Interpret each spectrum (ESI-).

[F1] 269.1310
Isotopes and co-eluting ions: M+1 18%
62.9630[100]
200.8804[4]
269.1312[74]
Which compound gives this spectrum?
Ion formula probably C14H22O3P-. Estimated probability 0.57. Elutes at 7.2 min. CE 40.
Structure candidates for C14H23O3P [M-H]-, most likely first: 0.07 (2,4-ditert-butylphenyl) dihydrogen phosphite, CC(C)(C)c1ccc(OP(O)O)c(C(C)(C)C)c1; 0.04 8-phenyloctyl dihydrogen phosphite, OP(O)OCCCCCCCCc1ccccc1; 0.03 (3,4-ditert-butylphenyl) dihydrogen phosphite, CC(C)(C)c1ccc(OP(O)O)cc1C(C)(C)C; 0.03 (2,6-ditert-butylphenyl) dihydrogen phosphite, CC(C)(C)c1cccc(C(C)(C)C)c1OP(O)O; 0.83 not listed

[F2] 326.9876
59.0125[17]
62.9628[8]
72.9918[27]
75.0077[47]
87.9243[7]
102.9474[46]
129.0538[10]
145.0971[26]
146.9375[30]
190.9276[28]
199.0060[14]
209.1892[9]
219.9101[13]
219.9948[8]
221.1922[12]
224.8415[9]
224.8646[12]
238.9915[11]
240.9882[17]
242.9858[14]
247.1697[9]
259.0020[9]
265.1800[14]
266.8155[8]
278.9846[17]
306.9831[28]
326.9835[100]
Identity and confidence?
Reads as inorganic or metal-containing ion. This scan alone may not settle the call. Estimated probability 0.78. The spectrum may be mixed. Elutes at 7.2 min. CE 40.

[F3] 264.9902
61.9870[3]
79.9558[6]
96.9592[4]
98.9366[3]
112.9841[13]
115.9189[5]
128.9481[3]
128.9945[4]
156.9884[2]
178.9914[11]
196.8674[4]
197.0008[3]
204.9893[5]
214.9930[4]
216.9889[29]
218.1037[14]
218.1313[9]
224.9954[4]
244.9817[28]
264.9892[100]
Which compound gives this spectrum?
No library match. Formula: undetermined. Mass differences fit HF to 244.9817, C3H2O3 to 178.9914. The spectrum may be mixed. Elutes at 7.2 min. CE 40.

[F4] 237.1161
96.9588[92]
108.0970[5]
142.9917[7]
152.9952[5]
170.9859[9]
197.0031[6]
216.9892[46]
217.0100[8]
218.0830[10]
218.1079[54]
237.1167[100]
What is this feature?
Likely formula C10H22O4S ([M-H]-, ion C10H21O4S-). The spectrum may be mixed. Elutes at 7.2 min. CE 40.

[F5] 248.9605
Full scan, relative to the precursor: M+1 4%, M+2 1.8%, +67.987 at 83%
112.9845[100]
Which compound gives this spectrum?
Probably not a sample metabolite as such: salt cluster ion, C4O4F6Na-. Estimated probability 0.97. Elutes at 7.2 min. CE 40.

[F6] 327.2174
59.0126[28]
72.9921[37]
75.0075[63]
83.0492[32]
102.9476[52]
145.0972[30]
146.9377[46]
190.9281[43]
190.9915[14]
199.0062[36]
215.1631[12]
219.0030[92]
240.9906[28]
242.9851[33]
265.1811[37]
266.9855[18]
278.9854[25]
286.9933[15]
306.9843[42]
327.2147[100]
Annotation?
Ion formula probably C18H31O5-. The spectrum may be mixed. Elutes at 7.2 min. CE 40.

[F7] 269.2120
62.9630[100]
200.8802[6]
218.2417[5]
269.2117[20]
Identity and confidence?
Ion formula C16H29O3-; adduct and structure open. This scan alone may not settle the call. Some main peaks are unassigned, so the spectrum may be mixed. The spectrum may be mixed. Elutes at 7.2 min. CE 40.

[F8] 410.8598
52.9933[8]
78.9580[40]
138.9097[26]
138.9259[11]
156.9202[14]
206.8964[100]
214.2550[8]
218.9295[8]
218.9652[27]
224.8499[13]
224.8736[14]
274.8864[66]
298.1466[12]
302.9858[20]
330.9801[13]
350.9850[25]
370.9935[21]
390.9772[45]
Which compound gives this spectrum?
Reads as inorganic or metal-containing ion. Estimated probability 0.80. The spectrum may be mixed. Elutes at 7.2 min. CE 40.

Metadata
Organism or sample type: Edwardsiella tarda
Instrument: Agilent 6470A
Time: 5 h
Material: Bacterial cells
Medium: M9 minimal medium
Treatment: exogenous L-arginine
Strain: ATCC 15947
This injection: sample source: Wild-type
Study: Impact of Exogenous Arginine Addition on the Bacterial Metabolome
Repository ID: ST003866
